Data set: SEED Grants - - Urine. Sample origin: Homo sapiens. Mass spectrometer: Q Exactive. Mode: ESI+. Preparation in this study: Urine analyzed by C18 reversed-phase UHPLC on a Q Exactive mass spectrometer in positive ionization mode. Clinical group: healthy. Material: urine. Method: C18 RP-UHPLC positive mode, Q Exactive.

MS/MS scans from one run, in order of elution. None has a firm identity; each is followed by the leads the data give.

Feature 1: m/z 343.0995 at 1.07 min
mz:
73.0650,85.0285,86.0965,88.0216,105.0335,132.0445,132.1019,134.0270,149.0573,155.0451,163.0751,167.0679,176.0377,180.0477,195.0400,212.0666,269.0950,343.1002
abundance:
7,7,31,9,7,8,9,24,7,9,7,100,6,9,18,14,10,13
Losses from the precursor: C6H8O6 to 167.0679. Fragments with one fitting formula: 155.0451 C6H7N2O3+, 132.1019 C6H14NO2+, 86.0965 C5H12N+, 85.0285 C4H5O2+, 73.0650 C4H9O+.

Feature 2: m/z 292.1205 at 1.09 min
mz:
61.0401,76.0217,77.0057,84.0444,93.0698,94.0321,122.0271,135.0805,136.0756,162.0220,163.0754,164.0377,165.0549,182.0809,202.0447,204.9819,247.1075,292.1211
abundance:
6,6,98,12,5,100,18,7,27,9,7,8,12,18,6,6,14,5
Formula candidates: C12H22NO5S+ 0.61. If right, neutral C12H21NO5S, [M+H]+. Assuming C12H22NO5S+: main product ions: 182.0809 C9H12NO3+, 165.0549 C9H9O3+, 164.0377 C5H10NO3S+, 163.0754 C10H11O2+, 162.0220 C5H8NO3S+, 136.0756 C8H10NO+, 135.0805 C9H11O+, 122.0271 C3H8NO2S+, 94.0321 C2H8NOS+, 93.0698 C7H9+, 84.0444 C4H6NO+, 77.0057 C2H5OS+, 76.0217 C2H6NS+.

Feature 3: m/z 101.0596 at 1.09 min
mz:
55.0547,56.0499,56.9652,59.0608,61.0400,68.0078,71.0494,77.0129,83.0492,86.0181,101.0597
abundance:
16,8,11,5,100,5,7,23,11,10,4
Ion C5H9O2+, likely [M+H]+ of C5H8O2; structure open. Some main peaks are unassigned, so the spectrum may be mixed.

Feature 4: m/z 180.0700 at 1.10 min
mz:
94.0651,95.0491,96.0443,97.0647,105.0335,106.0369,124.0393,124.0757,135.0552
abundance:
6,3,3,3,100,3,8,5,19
No annotation.

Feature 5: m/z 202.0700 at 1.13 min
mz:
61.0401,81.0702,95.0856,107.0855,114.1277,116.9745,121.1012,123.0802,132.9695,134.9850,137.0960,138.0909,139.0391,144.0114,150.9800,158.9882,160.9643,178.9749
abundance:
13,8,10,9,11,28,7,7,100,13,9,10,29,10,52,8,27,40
Fragments with one fitting formula: 139.0391 C7H7O3+.

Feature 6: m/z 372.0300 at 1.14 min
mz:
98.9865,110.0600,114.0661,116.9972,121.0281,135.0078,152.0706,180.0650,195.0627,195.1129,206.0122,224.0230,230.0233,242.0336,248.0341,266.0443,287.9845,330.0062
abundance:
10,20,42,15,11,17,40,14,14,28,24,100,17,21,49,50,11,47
Fragments with one fitting formula: 152.0706 C8H10NO2+, 114.0661 C4H8N3O+, 110.0600 C6H8NO+.

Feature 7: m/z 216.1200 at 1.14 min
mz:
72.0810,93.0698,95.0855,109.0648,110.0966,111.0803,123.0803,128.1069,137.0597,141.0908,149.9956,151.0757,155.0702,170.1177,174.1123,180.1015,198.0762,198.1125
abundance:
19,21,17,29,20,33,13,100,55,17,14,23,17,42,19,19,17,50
Ion C10H18NO4+, likely [M+H]+ of C10H17NO4; structure open. (p = 0.72).
Assigned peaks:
- m/z 198.1125 C10H16NO3+ (loss of H2O)
- m/z 180.1015 C10H14NO2+ (loss of 2 H2O)
- m/z 174.1123 C8H16NO3+ (loss of C2H2O)
- m/z 170.1177 C9H16NO2+ (loss of CH2O2)
- m/z 155.0702 C8H11O3+ (loss of C2H7NO)
- m/z 151.0757 C9H11O2+ (loss of CH7NO2)
- m/z 141.0908 C8H13O2+ (loss of C2H5NO2)
- m/z 137.0597 C8H9O2+ (loss of C2H9NO2)
- m/z 128.1069 C7H14NO+ (loss of C3H4O3)
- m/z 123.0803 C8H11O+ (loss of C2H7NO3)
- m/z 111.0803 C7H11O+
- m/z 110.0966 C7H12N+
- m/z 109.0648 C7H9O+
- m/z 95.0855 C7H11+
- m/z 93.0698 C7H9+
- m/z 72.0810 C4H10N+

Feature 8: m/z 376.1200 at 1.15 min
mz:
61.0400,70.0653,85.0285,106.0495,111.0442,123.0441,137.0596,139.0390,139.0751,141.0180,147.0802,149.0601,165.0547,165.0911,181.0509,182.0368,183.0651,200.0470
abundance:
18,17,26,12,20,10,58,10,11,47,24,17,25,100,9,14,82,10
Formula candidates: C19H22NO5S+ 0.38. Fragments with one fitting formula: 139.0390 C7H7O3+, 123.0441 C7H7O2+, 111.0442 C6H7O2+, 106.0495 C3H8NO3+, 85.0285 C4H5O2+, 70.0653 C4H8N+.

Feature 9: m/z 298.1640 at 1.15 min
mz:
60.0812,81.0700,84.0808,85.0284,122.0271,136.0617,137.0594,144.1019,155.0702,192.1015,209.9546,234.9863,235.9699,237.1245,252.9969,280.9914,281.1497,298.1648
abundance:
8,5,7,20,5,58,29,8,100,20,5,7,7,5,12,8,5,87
Ion C15H24NO5+, likely [M+H]+ of C15H23NO5; structure open. This scan alone may not settle the call. (p = 0.84).
Assigned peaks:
- m/z 298.1648 precursor
- m/z 192.1015 C11H14NO2+
- m/z 155.0702 C8H11O3+
- m/z 144.1019 C7H14NO2+
- m/z 137.0594 C8H9O2+
- m/z 85.0284 C4H5O2+
- m/z 84.0808 C5H10N+
- m/z 81.0700 C6H9+
- m/z 60.0812 C3H10N+

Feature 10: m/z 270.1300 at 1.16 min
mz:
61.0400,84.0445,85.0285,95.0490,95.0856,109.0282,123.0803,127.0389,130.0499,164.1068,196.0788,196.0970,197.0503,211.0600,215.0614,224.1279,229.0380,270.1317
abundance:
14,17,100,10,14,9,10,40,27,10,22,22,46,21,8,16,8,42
Fragments with one fitting formula: 130.0499 C5H8NO3+, 95.0856 C7H11+, 85.0285 C4H5O2+, 84.0445 C4H6NO+.

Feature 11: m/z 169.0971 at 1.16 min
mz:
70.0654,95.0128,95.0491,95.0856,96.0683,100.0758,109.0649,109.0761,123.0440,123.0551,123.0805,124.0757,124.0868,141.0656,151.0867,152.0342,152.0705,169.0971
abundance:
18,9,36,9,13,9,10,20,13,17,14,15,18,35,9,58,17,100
Ion C8H13N2O2+, likely [M+H]+ of C8H12N2O2; structure open. (p = 0.81).
Assigned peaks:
- m/z 169.0971 precursor
- m/z 152.0705 C8H10NO2+ (loss of NH3)
- m/z 151.0867 C8H11N2O+ (loss of H2O)
- m/z 141.0656 C6H9N2O2+ (loss of C2H4)
- m/z 124.0757 C7H10NO+ (loss of CH3NO)
- m/z 123.0551 C6H7N2O+ (loss of C2H6O)
- m/z 123.0440 C7H7O2+ (loss of CH6N2)
- m/z 109.0761 C6H9N2+ (loss of C2H4O2)
- m/z 109.0649 C7H9O+ (loss of CH4N2O)
- m/z 100.0758 C5H10NO+ (loss of C3H3NO)
- m/z 95.0856 C7H11+ (loss of CH2N2O2)
- m/z 95.0491 C6H7O+ (loss of C2H6N2O)
- m/z 95.0128 C5H3O2+ (loss of C3H10N2)
- m/z 70.0654 C4H8N+ (loss of C4H5NO2)

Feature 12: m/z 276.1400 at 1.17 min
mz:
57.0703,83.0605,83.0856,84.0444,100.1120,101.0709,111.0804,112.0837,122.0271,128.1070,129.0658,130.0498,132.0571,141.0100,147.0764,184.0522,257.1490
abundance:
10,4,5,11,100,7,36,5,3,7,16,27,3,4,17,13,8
Fragments with one fitting formula: 111.0804 C7H11O+, 100.1120 C6H14N+, 84.0444 C4H6NO+, 83.0856 C6H11+, 57.0703 C4H9+.

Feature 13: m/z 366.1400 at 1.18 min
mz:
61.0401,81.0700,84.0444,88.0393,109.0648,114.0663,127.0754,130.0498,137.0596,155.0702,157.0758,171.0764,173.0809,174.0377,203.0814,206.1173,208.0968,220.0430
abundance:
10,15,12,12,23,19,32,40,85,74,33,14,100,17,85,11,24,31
Best ion formula, uncertain: C14H24NO10+. (p = 0.77).
Assigned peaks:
- m/z 208.0968 C11H14NO3+
- m/z 206.1173 C12H16NO2+
- m/z 173.0809 C8H13O4+
- m/z 155.0702 C8H11O3+
- m/z 137.0596 C8H9O2+
- m/z 127.0754 C7H11O2+
- m/z 109.0648 C7H9O+
- m/z 81.0700 C6H9+

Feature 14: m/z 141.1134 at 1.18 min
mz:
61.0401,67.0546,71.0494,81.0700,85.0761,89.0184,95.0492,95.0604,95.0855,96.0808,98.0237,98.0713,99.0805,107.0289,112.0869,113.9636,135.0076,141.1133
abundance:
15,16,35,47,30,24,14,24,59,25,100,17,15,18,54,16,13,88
Ion formula C6H13N4+; adduct and structure open.

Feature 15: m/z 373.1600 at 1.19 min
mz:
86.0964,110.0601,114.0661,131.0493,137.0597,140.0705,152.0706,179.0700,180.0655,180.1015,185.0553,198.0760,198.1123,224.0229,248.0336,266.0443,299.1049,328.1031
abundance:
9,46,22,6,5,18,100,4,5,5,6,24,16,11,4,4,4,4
Formula candidates: C16H25N2O8+ 0.27. Fragments with one fitting formula: 152.0706 C8H10NO2+, 140.0705 C7H10NO2+, 114.0661 C4H8N3O+, 110.0601 C6H8NO+, 86.0964 C5H12N+.

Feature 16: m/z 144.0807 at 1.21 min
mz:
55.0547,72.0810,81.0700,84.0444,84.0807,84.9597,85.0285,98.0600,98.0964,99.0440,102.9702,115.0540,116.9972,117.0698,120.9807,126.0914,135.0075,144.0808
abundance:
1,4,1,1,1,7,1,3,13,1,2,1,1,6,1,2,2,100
Best ion formula, uncertain: C10H10N+.

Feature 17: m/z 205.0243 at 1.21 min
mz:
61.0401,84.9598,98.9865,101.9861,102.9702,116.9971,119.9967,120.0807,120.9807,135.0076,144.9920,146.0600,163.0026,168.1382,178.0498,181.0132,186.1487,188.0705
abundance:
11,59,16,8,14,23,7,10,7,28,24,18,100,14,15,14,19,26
Probably not a sample metabolite as such: calcium adduct ion, CaC3H9N4O4+. (p = 0.65)

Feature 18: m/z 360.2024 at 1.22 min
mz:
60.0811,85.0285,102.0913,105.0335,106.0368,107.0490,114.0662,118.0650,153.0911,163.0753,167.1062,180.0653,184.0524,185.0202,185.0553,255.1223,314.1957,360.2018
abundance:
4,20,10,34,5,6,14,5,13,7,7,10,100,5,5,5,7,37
Best ion formula, uncertain: C17H30NO7+. This scan alone may not settle the call. (p = 0.87).
Assigned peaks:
- m/z 360.2018 precursor
- m/z 314.1957 C16H28NO5+ (loss of CH2O2)
- m/z 255.1223 C13H19O5+
- m/z 184.0524 C12H8O2+•
- m/z 180.0653 C9H10NO3+
- m/z 167.1062 C10H15O2+
- m/z 163.0753 C10H11O2+
- m/z 153.0911 C9H13O2+
- m/z 118.0650 C8H8N+
- m/z 107.0490 C7H7O+
- m/z 105.0335 C7H5O+
- m/z 102.0913 C5H12NO+
- m/z 85.0285 C4H5O2+
- m/z 60.0811 C3H10N+

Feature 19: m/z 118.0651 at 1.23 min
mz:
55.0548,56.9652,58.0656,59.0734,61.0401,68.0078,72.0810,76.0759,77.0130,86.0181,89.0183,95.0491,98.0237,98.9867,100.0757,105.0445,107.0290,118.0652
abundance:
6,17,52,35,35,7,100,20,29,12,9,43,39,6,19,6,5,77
Best ion formula, uncertain: C8H8N+.

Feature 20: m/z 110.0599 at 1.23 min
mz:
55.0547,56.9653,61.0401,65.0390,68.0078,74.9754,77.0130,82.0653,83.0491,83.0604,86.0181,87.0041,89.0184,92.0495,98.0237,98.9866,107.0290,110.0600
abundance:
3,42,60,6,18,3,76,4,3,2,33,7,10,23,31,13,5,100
Best ion formula, uncertain: C6H8NO+. Some main peaks are unassigned, so the spectrum may be mixed.

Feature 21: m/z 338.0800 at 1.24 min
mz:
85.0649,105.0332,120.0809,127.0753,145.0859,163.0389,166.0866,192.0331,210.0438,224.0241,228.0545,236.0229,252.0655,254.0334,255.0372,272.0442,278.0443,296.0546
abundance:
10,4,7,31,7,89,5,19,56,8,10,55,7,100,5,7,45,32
Fragments with one fitting formula: 145.0859 C7H13O3+, 127.0753 C7H11O2+, 120.0809 C8H10N+, 85.0649 C5H9O+.

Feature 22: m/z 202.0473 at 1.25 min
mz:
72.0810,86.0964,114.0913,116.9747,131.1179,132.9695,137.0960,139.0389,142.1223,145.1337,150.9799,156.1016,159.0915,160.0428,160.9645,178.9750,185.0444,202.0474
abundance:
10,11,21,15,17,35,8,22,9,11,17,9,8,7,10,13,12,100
Best ion formula, uncertain: C9H9NNaO3+. This ion alone may not settle the call. Some main peaks are unassigned, so the spectrum may be mixed.

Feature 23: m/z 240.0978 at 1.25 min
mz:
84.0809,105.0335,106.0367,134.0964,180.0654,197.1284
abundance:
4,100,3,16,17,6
Ion formula C10H14N3O4+; adduct and structure open. This scan alone may not settle the call. (p = 0.96).
Assigned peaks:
- m/z 180.0654 C9H10NO3+ (loss of CH4N2O)
- m/z 134.0964 C9H12N+
- m/z 105.0335 C7H5O+
- m/z 84.0809 C5H10N+

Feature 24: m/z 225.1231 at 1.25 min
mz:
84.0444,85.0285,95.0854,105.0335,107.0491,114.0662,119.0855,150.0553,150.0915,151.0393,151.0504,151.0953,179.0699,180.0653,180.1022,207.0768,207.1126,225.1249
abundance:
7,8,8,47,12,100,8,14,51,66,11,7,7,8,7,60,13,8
Ion C11H17N2O3+, likely [M+H]+ of C11H16N2O3; structure open. (p = 0.72).
Assigned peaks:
- m/z 225.1249 precursor
- m/z 207.1126 C11H15N2O2+ (loss of H2O)
- m/z 180.1022 C10H14NO2+ (loss of CH3NO)
- m/z 180.0653 C9H10NO3+ (loss of C2H7N)
- m/z 179.0699 C10H11O3+ (loss of CH6N2)
- m/z 151.0504 C7H7N2O2+ (loss of C4H10O)
- m/z 151.0393 C8H7O3+ (loss of C3H10N2)
- m/z 150.0915 C9H12NO+ (loss of C2H5NO2)
- m/z 150.0553 C8H8NO2+ (loss of C3H9NO)
- m/z 119.0855 C9H11+
- m/z 107.0491 C7H7O+
- m/z 105.0335 C7H5O+
- m/z 95.0854 C7H11+
- m/z 85.0285 C4H5O2+
- m/z 84.0444 C4H6NO+
Chance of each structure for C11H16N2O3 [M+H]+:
- Butalbital, C=CCC1(CC(C)C)C(=O)NC(=O)NC1=O (0.12)
- Vinbarbital, CCC=C(C)C1(CC)C(=O)NC(=O)NC1=O (0.09)
- Talbutal, C=CCC1(C(C)CC)C(=O)NC(=O)NC1=O (0.03)
- something else (0.76)

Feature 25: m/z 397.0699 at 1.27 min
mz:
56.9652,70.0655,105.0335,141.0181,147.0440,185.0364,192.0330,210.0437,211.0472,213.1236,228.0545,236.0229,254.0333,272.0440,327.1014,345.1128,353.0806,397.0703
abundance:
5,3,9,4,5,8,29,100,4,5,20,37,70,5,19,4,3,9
Formula candidates: C16H17N2O8S+ 0.65. If right, neutral C16H16N2O8S, [M+H]+. Assuming C16H17N2O8S+: fragment formulas: 254.0333 C7H12NO7S+, 236.0229 C7H10NO6S+, 210.0437 C6H12NO5S+, 192.0330 C6H10NO4S+, 147.0440 C9H7O2+, 105.0335 C7H5O+.
